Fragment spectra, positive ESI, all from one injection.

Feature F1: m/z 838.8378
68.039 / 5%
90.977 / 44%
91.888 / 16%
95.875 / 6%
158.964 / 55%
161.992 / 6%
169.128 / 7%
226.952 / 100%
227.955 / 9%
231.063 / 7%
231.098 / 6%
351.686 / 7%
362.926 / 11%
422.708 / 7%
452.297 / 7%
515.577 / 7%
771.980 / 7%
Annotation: Probably not a sample metabolite as such: salt cluster ion, C12H12O24Na13+. A better scan would help confirm this. (p = 0.73). Retention time: 6.9 min.

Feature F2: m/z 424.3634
89.060 / 100%
90.063 / 3%
107.070 / 2%
133.086 / 64%
134.090 / 5%
151.097 / 5% [C6H15O4+]
177.112 / 8%
195.123 / 3%
239.149 / 51% [C10H23O6+]
240.152 / 6%
Annotation: [M+NH4]+ of C22H46O6; probably Laureth-5, CCCCCCCCCCCCOCCOCCOCCOCCOCCO or a near isomer. (p = 0.78). Retention time: 6.9 min.
Ranked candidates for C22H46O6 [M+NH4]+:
  Laureth-5, CCCCCCCCCCCCOCCOCCOCCOCCOCCO 49%
  CCCCCCCCCCC(C)OCCOCCOCCOCCOCCO 17%
  CCCCCCCCCC(CC)OCCOCCOCCOCCOCCO 9%
  CCCCCCCC(CCCC)OCCOCCOCCOCCOCCO 4%
  other 21%

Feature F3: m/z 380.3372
57.070 / 2%
89.060 / 93%
90.063 / 3%
90.977 / 4%
91.888 / 2%
107.070 / 7% [C4H11O3+]
107.967 / 3%
133.086 / 42%
134.090 / 3%
151.097 / 9% [C6H15O4+]
177.112 / 9%
195.123 / 100% [C8H19O5+]
196.127 / 10%
Annotation: [M+NH4]+ of C20H42O5; a weak lead is 3,6,9,12-Tetraoxatetracosan-1-ol, CCCCCCCCCCCCOCCOCCOCCOCCO or something close to it. Likely class: Organooxygen compounds. (p = 0.69). Retention time: 6.9 min.
Ranked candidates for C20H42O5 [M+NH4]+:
  3,6,9,12-Tetraoxatetracosan-1-ol, CCCCCCCCCCCCOCCOCCOCCOCCO 69%
  2-[2-[2-(2-dodecan-2-yloxyethoxy)ethoxy]ethoxy]ethanol, CCCCCCCCCCC(C)OCCOCCOCCOCCO 9%
  2-[2-[2-(2-dodecan-3-yloxyethoxy)ethoxy]ethoxy]ethanol, CCCCCCCCCC(CC)OCCOCCOCCOCCO 6%
  other 16%

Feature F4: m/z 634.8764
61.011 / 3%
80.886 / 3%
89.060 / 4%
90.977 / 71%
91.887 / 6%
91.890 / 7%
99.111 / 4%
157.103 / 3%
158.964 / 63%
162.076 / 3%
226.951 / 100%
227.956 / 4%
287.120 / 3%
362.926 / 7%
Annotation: Reads as inorganic or metal-containing ion. (p = 0.80). Retention time: 6.9 min.

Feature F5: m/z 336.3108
57.070 / 2%
64.978 / 4%
71.086 / 3%
89.060 / 68%
90.063 / 3%
90.977 / 8%
107.070 / 4% [C4H11O3+]
133.086 / 11%
151.097 / 100% [C6H15O4+]
152.100 / 6%
158.964 / 4%
226.951 / 3%
Annotation: [M+NH4]+ of C18H38O4; probably Triethylene Glycol Monododecyl Ether, CCCCCCCCCCCCOCCOCCOCCO or a near isomer. Likely class: Organooxygen compounds. (p = 0.78). Retention time: 6.9 min.
Ranked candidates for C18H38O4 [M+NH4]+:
  Triethylene Glycol Monododecyl Ether, CCCCCCCCCCCCOCCOCCOCCO 78%
  2-[2-(2-dodecan-2-yloxyethoxy)ethoxy]ethanol, CCCCCCCCCCC(C)OCCOCCOCCO 5%
  2-[2-(2-dodecan-3-yloxyethoxy)ethoxy]ethanol, CCCCCCCCCC(CC)OCCOCCOCCO 4%
  other 13%

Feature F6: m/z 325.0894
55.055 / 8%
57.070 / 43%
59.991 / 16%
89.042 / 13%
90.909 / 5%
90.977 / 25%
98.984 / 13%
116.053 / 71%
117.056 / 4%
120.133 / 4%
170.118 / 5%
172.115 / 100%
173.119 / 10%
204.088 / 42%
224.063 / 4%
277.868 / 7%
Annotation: Low-mass fragments fit 57.070 C4H9+, 55.055 C4H7+. Tentative formulas, best first: C11H21N2O5S2+ 0.13. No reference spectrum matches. Retention time: 7.0 min.

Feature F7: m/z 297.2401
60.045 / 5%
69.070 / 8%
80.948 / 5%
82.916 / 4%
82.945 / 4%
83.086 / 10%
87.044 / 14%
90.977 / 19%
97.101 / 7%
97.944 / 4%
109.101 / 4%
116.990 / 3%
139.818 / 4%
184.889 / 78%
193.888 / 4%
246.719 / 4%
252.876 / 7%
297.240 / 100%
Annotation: Ion formula C16H34NaO3+; adduct and structure open. This ion alone may not settle the call. Retention time: 7.0 min.

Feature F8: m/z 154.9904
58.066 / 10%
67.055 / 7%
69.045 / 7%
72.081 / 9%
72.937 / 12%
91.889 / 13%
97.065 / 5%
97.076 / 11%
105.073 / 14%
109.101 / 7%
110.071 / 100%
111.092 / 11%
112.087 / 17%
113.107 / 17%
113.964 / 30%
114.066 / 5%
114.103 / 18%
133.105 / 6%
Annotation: Probably not a sample metabolite as such: iron adduct ion, FeC4H7N2O+. A better scan would help confirm this. (p = 0.93). Retention time: 7.0 min.

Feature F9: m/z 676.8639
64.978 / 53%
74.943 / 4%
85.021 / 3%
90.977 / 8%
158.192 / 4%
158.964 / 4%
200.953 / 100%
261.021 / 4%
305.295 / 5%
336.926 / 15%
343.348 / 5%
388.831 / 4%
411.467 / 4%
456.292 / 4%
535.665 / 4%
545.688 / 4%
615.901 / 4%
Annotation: Reads as inorganic or metal-containing ion. (p = 0.80). Retention time: 7.0 min.

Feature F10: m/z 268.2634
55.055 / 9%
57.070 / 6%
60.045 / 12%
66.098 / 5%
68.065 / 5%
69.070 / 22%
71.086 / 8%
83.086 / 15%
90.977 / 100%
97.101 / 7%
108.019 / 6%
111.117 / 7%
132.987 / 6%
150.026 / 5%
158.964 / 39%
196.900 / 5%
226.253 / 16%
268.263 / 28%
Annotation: Best ion formula, uncertain: C17H34NO+. Much of the strong signal is not assigned to this ion. Retention time: 7.0 min.

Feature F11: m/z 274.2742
59.050 / 4% [C3H7O+]
62.975 / 3%
70.066 / 4% [C4H8N+]
85.101 / 5% [C6H13+]
89.060 / 15%
91.889 / 8%
97.065 / 4% [C6H9O+]
106.086 / 5% [C4H12NO2+]
107.070 / 10%
181.878 / 4%
209.950 / 4%
239.129 / 5%
274.274 / 100% [C16H36NO2+ (precursor)]
Annotation: Likely formula C16H35NO2 ([M+H]+, ion C16H36NO2+). (p = 0.87). Retention time: 7.0 min.
Ranked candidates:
  Palmitic acid, CCCCCCCCCCCCCCCC(=O)O as [M+NH4]+ 19%
  Dodecyl butyrate, CCCCCCCCCCCCOC(=O)CCC as [M+NH4]+ 6%
  2-[2-(dihexylamino)ethoxy]ethanol, CCCCCCN(CCCCCC)CCOCCO as [M+H]+ 4%
  other 71%

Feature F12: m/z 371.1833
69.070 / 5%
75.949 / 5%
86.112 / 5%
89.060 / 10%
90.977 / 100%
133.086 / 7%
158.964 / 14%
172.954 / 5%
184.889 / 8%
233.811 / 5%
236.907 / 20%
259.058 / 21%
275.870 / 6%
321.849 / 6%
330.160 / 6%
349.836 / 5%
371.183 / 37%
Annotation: Ion formula C20H28NaO5+; adduct and structure open. This ion alone may not settle the call. Much of the strong signal is not assigned to this ion. Retention time: 7.0 min.

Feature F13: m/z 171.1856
57.070 / 7% [C4H9+]
67.055 / 2%
72.045 / 5%
72.081 / 5% [C4H10N+ (loss of C6H13N)]
83.086 / 2%
89.071 / 7%
100.112 / 100% [C6H14N+ (loss of C4H9N)]
101.115 / 6%
109.101 / 4%
113.107 / 3%
128.144 / 7% [C8H18N+ (loss of C2H5N)]
154.134 / 2%
171.186 / 5% [C10H23N2+ (precursor)]
Annotation: Likely formula C10H22N2 ([M+H]+, ion C10H23N2+). (p = 0.88). Retention time: 7.0 min.

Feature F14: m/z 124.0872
81.045 / 1% [C4H5N2+ (loss of C2H5N)]
82.053 / 2%
83.060 / 9% [C4H7N2+ (loss of C2H3N)]
84.044 / 11%
96.068 / 1%
97.076 / 1% [C5H9N2+ (loss of HCN)]
107.060 / 2% [C6H7N2+ (loss of NH3)]
124.087 / 100% [C6H10N3+ (precursor)]
Annotation: Ion formula C6H10N3+; adduct and structure open. (p = 0.96). Retention time: 7.0 min.

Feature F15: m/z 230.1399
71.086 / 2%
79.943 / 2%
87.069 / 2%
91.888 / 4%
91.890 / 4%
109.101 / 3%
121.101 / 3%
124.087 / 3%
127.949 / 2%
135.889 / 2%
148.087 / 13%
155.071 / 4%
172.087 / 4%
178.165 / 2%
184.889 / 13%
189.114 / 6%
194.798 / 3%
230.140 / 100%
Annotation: Best ion formula, uncertain: C12H16N5+. A better scan would help confirm this. Retention time: 7.0 min.

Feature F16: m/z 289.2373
57.070 / 65% [C4H9+]
69.008 / 4%
71.086 / 9% [C5H11+]
73.029 / 6% [C3H5O2+]
85.101 / 5% [C6H13+]
89.060 / 5%
90.977 / 16%
91.888 / 9%
91.890 / 10%
113.060 / 5% [C6H9O2+]
125.025 / 6%
169.086 / 5%
171.138 / 100% [C10H19O2+]
172.142 / 14%
184.889 / 7%
196.160 / 5%
196.246 / 5%
270.876 / 6%
Annotation: Best ion formula, uncertain: C16H33O4+. The call may need more than this one scan. (p = 0.72). Retention time: 7.0 min.

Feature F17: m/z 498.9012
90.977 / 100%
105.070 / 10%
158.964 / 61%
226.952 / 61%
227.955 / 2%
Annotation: Probably not a sample metabolite as such: salt cluster ion, C7H3O10F6Na6+. (p = 0.96). Retention time: 7.0 min.

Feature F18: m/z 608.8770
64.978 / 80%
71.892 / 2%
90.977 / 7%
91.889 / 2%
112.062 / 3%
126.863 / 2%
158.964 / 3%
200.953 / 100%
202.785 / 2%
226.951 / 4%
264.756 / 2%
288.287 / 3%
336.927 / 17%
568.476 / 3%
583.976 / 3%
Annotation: Reads as inorganic or metal-containing ion. (p = 0.80). Retention time: 7.0 min.

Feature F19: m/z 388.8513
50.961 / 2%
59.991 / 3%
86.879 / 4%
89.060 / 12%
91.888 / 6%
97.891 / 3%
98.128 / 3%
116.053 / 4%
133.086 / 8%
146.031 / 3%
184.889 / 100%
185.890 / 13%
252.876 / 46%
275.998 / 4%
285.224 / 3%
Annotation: Reads as inorganic or metal-containing ion. (p = 0.80). Retention time: 7.1 min.

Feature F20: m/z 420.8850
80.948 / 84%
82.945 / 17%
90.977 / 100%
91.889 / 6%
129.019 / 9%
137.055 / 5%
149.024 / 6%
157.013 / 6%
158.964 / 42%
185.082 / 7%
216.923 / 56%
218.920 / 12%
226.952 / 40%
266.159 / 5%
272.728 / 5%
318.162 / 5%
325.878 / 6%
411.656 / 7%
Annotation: Reads as inorganic or metal-containing ion. (p = 0.80). Retention time: 7.1 min.

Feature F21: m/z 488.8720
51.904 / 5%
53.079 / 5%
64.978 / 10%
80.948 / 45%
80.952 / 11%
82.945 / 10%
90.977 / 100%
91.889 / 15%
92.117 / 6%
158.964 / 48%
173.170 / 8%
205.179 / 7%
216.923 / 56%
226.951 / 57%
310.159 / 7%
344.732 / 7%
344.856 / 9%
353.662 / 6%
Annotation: Reads as inorganic or metal-containing ion. (p = 0.80). Retention time: 7.1 min.

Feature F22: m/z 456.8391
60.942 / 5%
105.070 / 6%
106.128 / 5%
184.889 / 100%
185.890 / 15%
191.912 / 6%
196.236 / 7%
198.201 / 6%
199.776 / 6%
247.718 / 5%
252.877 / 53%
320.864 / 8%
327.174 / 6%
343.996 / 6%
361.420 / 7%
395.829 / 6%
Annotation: Reads as inorganic or metal-containing ion. (p = 0.80). Retention time: 7.1 min.

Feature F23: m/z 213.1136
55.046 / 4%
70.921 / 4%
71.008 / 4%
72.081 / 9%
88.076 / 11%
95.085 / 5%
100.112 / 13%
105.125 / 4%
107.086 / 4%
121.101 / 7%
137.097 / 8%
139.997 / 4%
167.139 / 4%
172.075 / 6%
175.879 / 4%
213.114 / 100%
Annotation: Best ion formula, uncertain: C12H13N4+. This ion alone may not settle the call. Retention time: 7.1 min.

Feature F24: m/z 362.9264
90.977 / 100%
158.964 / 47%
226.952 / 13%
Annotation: Probably not a sample metabolite as such: salt cluster ion, C5H5O10Na6+. (p = 0.94). Retention time: 7.1 min.

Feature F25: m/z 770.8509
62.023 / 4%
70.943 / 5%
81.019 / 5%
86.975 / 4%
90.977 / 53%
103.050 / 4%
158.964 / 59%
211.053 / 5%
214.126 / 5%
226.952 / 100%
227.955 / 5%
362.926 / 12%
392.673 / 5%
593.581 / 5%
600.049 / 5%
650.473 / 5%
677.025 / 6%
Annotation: Probably not a sample metabolite as such: salt cluster ion, C11H11O22Na12+. A better scan would help confirm this. (p = 0.83). Retention time: 7.1 min.

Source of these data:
MS platform: Q Exactive
Study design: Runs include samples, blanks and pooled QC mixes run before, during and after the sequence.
Project: Laboratory UC Berkeley Metabolomics
